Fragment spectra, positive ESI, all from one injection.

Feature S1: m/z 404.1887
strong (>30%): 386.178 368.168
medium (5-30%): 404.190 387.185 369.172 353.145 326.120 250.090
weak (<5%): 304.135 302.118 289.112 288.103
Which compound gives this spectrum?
Mass differences fit H2O to 386.178, 2 H2O to 368.168. tR 5.6 min.

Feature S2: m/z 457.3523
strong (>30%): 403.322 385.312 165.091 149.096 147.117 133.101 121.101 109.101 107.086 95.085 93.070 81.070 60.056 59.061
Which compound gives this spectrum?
Mass differences fit 3 H2O to 403.322. Fragments with one fitting formula: 149.096 C10H13O+, 147.117 C11H15+, 133.101 C10H13+, 121.101 C9H13+, 109.101 C8H13+, 107.086 C8H11+, 95.085 C7H11+, 93.070 C7H9+, 81.070 C6H9+, 59.061 C2H7N2+. tR 5.7 min.

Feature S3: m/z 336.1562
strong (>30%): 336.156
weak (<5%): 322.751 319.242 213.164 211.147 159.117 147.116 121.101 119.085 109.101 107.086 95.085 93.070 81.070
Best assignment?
[M+Na]+ of C19H23NO3; a weak lead is O=C(C=CCCC=Cc1ccc2c(c1)OCO2)N1CCCCC1 or something close to it. Another ion of the same compound would help confirm this. tR 5.8 min.
Annotated peaks: m/z 81.070 C6H9+; m/z 93.070 C7H9+; m/z 95.085 C7H11+; m/z 107.086 C8H11+; m/z 109.101 C8H13+; m/z 119.085 C9H11+; m/z 121.101 C9H13+; m/z 147.116 C11H15+; m/z 159.117 C12H15+; m/z 211.147 C16H19+; m/z 213.164 C16H21+; m/z 336.156 C19H23NNaO3+ (precursor)

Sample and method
Organism or sample type: Homo sapiens
MS platform: Q Exactive
Treatment: stored dry (no buffer)
Material: stool
Method: C18 RP UHPLC positive, Q Exactive
Title: Neurogerm Core buffer-stored samples.
